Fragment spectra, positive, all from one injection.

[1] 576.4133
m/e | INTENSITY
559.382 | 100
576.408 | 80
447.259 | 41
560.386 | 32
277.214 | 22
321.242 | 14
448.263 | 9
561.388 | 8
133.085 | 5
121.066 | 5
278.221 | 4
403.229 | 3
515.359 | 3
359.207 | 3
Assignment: Tentatively Anapoe-X-114, CC(C)(C)CC(C)(C)c1ccc(OCCOCCOCCOCCOCCOCCOCCOCCO)cc1 (C30H54O9, [M+NH4]+). Likely class: Benzene and substituted derivatives. Observed at 23.8 min.
Assigned peaks: 121.066 C8H9O+ | 133.085 C6H13O3+ | 277.214 C18H29O2+ | 447.259 C22H39O9+ | 559.382 C30H55O9+ loss of NH3 | 576.408 C30H58NO9+ precursor
Chance of each structure for C30H54O9 [M+NH4]+: Anapoe-X-114, CC(C)(C)CC(C)(C)c1ccc(OCCOCCOCCOCCOCCOCCOCCOCCO)cc1: 0.63 | none of these: 0.37

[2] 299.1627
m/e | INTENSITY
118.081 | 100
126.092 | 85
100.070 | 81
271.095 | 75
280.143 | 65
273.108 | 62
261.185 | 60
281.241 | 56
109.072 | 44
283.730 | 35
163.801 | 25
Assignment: Composition C12H28O6P+; not identified further. Possibly formed in the source. Much of the strong signal is not assigned to this ion. Observed at 24.3 min.

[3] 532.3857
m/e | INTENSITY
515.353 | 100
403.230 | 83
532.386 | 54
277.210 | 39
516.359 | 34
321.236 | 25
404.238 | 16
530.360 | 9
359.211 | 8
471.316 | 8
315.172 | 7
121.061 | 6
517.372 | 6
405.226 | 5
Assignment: Tentatively CC(C)(C)CC(C)(C)c1ccc(OCCOCCOCCOCCOCCOCCOCCO)cc1 (C28H50O8, [M+NH4]+). Observed at 23.8 min.
Assigned peaks: 403.230 C20H35O8+ | 515.353 C28H51O8+ loss of NH3 | 532.386 C28H54NO8+ precursor
Chance of each structure for C28H50O8 [M+NH4]+: CC(C)(C)CC(C)(C)c1ccc(OCCOCCOCCOCCOCCOCCOCCO)cc1: 0.60 | CCCCCC(C)(C)c1ccc(OCCOCCOCCOCCOCCOCCOCCO)cc1: 0.03 | none of these: 0.37

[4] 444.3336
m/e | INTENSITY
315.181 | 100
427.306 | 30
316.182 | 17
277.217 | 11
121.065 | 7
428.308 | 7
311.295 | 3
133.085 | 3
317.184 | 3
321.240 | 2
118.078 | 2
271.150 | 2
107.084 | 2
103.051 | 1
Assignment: [M+NH4]+ of C24H42O6, probably CC(C)(C)CC(C)(C)c1ccc(OCCOCCOCCOCCOCCO)cc1. Observed at 24.0 min.
Assigned peaks: 121.065 C8H9O+ | 315.181 C16H27O6+ (piece *c1ccc(OCCOCCOCCOCCOCCO)cc1) | 427.306 C24H43O6+ loss of NH3
Chance of each structure for C24H42O6 [M+NH4]+: CC(C)(C)CC(C)(C)c1ccc(OCCOCCOCCOCCOCCO)cc1: 0.74 | none of these: 0.26

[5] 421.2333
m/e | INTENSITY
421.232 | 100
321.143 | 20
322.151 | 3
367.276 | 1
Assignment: [M+Na]+ of C18H39O7P, probably Tri(butoxyethyl)phosphate, CCCCOCCOP(=O)(OCCOCCCC)OCCOCCCC. Observed at 24.3 min.
Assigned peaks: 321.143 C12H27NaO6P+ | 421.232 C18H39NaO7P+ precursor
Chance of each structure for C18H39O7P [M+Na]+: Tri(butoxyethyl)phosphate, CCCCOCCOP(=O)(OCCOCCCC)OCCOCCCC: 0.90 | none of these: 0.10

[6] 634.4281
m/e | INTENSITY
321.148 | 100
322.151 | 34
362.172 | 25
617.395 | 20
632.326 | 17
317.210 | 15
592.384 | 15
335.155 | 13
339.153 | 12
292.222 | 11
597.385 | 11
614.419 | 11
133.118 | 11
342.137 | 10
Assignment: Precursor loses NH3 to 617.395, HF to 614.419. No formula scored well. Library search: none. Observed at 24.3 min.

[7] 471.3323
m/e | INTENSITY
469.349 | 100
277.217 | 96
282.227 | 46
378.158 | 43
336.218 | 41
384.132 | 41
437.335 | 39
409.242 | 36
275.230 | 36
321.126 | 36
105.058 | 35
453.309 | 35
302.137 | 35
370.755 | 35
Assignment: Composition C26H47O7+; not identified further. Another ion of the same compound would help confirm this. Much of the strong signal is not assigned to this ion. Observed at 24.0 min.

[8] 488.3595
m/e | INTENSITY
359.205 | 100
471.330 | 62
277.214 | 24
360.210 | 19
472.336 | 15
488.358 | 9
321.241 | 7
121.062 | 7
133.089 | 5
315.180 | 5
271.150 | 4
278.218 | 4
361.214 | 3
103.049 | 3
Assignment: [M+NH4]+ of C26H46O7, probably CC(C)(C)CC(C)(C)c1ccc(OCCOCCOCCOCCOCCOCCO)cc1. Likely class: Benzene and substituted derivatives. Observed at 24.0 min.
Assigned peaks: 271.150 C14H23O5+ | 315.180 C16H27O6+ | 359.205 C18H31O7+ (piece *c1ccc(OCCOCCOCCOCCOCCOCCO)cc1) | 471.330 C26H47O7+ loss of NH3 | 488.358 C26H50NO7+ precursor
Chance of each structure for C26H46O7 [M+NH4]+: CC(C)(C)CC(C)(C)c1ccc(OCCOCCOCCOCCOCCOCCO)cc1: 0.73 | none of these: 0.27

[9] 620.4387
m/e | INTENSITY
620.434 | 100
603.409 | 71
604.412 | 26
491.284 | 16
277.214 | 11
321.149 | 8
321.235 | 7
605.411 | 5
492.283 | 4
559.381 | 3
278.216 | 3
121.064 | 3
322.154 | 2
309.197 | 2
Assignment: Tentatively Igepal CA, CC(C)(C)CC(C)(C)c1ccc(OCCOCCOCCOCCOCCOCCOCCOCCOCCO)cc1 (C32H58O10, [M+NH4]+). Observed at 23.7 min.
Assigned peaks: 277.214 C18H29O2+ | 491.284 C24H43O10+ | 492.283 C23H42NO10+ | 559.381 C30H55O9+ loss of C2H7NO | 603.409 C32H59O10+ loss of NH3 | 620.434 C32H62NO10+ precursor
Chance of each structure for C32H58O10 [M+NH4]+: Igepal CA, CC(C)(C)CC(C)(C)c1ccc(OCCOCCOCCOCCOCCOCCOCCOCCOCCO)cc1: 0.51 | none of these: 0.49

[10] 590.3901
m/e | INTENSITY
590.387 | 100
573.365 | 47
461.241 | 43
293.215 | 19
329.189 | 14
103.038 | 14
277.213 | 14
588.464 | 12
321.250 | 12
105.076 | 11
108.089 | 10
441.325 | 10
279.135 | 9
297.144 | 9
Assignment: Precursor loses NH3 to 573.365. By mass alone: 103.038 C4H7O3+. No formula scored well. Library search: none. Observed at 23.8 min.

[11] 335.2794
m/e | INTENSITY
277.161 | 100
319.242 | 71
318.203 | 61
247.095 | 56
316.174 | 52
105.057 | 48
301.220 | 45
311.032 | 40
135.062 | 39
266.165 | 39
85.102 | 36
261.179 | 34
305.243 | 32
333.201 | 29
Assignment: By mass alone: 85.102 C6H13+. No formula scored well. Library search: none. Observed at 23.7 min.

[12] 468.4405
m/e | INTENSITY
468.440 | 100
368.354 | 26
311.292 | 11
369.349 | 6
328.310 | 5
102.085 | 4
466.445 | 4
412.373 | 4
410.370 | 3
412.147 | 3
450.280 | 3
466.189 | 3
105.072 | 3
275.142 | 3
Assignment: Tentative composition C29H58NO3+. Observed at 24.1 min.
Assigned peaks: 311.292 C20H39O2+ | 368.354 C23H46NO2+ | 369.349 C27H45+ loss of C2H13NO3 | 412.373 C25H50NO3+ loss of C4H8 | 468.440 C29H58NO3+ precursor

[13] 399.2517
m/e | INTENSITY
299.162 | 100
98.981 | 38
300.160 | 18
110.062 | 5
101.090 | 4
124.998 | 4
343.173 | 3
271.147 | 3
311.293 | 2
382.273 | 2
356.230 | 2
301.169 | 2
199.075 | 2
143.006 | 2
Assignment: Tentatively Tri(butoxyethyl)phosphate, CCCCOCCOP(=O)(OCCOCCCC)OCCOCCCC or a related isomer (C18H39O7P, [M+H]+). Observed at 24.2 min.
Assigned peaks: 299.162 C12H28O6P+
Chance of each structure for C18H39O7P [M+H]+: Tri(butoxyethyl)phosphate, CCCCOCCOP(=O)(OCCOCCCC)OCCOCCCC: 0.51 | tris[1-(2-methylpropoxy)ethyl] phosphate, CC(C)COC(C)OP(=O)(OC(C)OCC(C)C)OC(C)OCC(C)C: 0.17 | tris(1-propoxypropyl) phosphate, CCCOC(CC)OP(=O)(OC(CC)OCCC)OC(CC)OCCC: 0.10 | none of these: 0.22

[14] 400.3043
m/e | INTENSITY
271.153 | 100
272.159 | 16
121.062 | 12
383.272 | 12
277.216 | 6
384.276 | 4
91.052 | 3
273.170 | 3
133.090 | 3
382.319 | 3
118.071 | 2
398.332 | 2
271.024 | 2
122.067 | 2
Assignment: Tentatively Triton X-45(n=4), CC(C)(C)CC(C)(C)c1ccc(OCCOCCOCCOCCO)cc1 (C22H38O5, [M+NH4]+). A better scan would help confirm this. Observed at 24.1 min.
Assigned peaks: 271.153 C14H23O5+
Chance of each structure for C22H38O5 [M+NH4]+: Triton X-45(n=4), CC(C)(C)CC(C)(C)c1ccc(OCCOCCOCCOCCO)cc1: 0.53 | none of these: 0.47

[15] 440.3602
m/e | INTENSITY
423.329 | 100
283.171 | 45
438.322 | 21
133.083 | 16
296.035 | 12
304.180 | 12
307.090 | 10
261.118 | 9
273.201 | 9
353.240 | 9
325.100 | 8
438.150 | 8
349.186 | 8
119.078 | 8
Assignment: Tentatively CCCCCCCCCCOCCOCCOCCOCCOCCOCCO or a related isomer (C22H46O7, [M+NH4]+). A better scan would help confirm this. Observed at 23.7 min.
Assigned peaks: 283.171 C12H27O7+ | 423.329 C22H47O7+ loss of NH3
Chance of each structure for C22H46O7 [M+NH4]+: CCCCCCCCCCOCCOCCOCCOCCOCCOCCO: 0.50 | CC(C)CCCCCCCOCCOCCOCCOCCOCCOCCO: 0.04 | none of these: 0.46

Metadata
Species: Bacteria (unidentified marine isolate)
Acquired on: micrOTOF-Q II
Preparation in this study: Cultures in A1 liquid medium extracted with ethyl acetate; reverse phase C18 LC-MS on micrOTOF-Q II, electrospray positive mode.
Medium: A1 liquid medium
Method: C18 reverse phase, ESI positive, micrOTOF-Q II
Material: bacterial culture extract
Extract: ethyl acetate
Insecticidal activity class: C
Dataset: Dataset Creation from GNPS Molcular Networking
Tags: Marine, Bacteria
